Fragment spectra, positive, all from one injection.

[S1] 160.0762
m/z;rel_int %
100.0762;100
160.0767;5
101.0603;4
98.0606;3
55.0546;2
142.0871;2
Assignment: The ion is C10H10NO+. Energy setting: 50.

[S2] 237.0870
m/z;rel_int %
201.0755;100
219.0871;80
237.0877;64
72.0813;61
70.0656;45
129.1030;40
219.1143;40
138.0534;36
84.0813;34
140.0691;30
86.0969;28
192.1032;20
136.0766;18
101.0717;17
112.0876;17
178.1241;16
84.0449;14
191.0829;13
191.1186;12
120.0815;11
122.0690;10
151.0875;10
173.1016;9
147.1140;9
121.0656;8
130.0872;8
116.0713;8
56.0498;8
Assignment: Best ion formula, uncertain: C11H13N2O4+. A better scan would help confirm this. Energy setting: 30.

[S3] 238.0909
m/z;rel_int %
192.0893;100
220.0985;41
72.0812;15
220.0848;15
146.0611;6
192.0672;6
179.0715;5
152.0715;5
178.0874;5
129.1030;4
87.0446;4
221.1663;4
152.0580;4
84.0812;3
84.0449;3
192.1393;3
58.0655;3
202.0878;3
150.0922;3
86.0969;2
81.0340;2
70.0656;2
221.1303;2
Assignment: Best ion formula, uncertain: C11H13N2O4+. What was isolated is the M+1 isotope of that ion. Energy setting: 30.

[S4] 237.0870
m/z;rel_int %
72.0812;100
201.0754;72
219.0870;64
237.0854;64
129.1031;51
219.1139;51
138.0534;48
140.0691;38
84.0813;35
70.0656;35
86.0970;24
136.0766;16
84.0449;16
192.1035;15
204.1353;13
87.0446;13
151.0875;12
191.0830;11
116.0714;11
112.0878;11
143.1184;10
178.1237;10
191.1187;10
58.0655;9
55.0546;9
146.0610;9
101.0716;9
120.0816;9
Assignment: Best ion formula, uncertain: C11H13N2O4+. A better scan would help confirm this. Energy setting: 30.

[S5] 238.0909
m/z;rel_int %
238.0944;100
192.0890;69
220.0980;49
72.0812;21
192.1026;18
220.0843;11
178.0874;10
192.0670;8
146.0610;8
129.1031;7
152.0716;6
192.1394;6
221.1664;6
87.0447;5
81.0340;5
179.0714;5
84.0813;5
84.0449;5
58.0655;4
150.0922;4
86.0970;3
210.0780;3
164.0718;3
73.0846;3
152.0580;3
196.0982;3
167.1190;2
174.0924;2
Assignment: Best ion formula, uncertain: C11H13N2O4+. What was isolated is the M+1 isotope of that ion. Energy setting: 30.

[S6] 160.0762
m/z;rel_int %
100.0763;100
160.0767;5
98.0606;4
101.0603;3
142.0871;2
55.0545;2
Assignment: The ion is C10H10NO+. Energy setting: 50.

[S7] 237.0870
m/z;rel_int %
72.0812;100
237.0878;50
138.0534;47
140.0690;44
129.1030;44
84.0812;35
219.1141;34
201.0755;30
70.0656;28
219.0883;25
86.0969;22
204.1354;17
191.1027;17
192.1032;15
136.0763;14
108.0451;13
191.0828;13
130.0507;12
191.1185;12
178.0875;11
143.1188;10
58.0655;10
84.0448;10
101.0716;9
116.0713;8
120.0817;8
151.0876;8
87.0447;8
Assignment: Best ion formula, uncertain: C11H13N2O4+. A better scan would help confirm this. Energy setting: 30.

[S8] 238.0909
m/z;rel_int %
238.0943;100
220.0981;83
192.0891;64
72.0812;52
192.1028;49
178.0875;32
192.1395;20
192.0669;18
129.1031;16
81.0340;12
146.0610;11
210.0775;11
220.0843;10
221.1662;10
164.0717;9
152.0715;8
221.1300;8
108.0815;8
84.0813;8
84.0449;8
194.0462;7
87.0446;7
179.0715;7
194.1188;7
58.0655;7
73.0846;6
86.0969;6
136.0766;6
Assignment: Best ion formula, uncertain: C11H13N2O4+. What was isolated is the M+1 isotope of that ion. Energy setting: 30.

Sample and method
Mass spectrometer: Thermo Orbitrap Exploris 480
This injection: clinical group: healthy control; extract: 50% methanol, C18 solid phase extraction; material: feces; condition: Control; sample source: Fecal sample; chromatography: Reversed phase; CORTECS UPLC T3 (50 x 2.1mm, 1.6um)
Dataset: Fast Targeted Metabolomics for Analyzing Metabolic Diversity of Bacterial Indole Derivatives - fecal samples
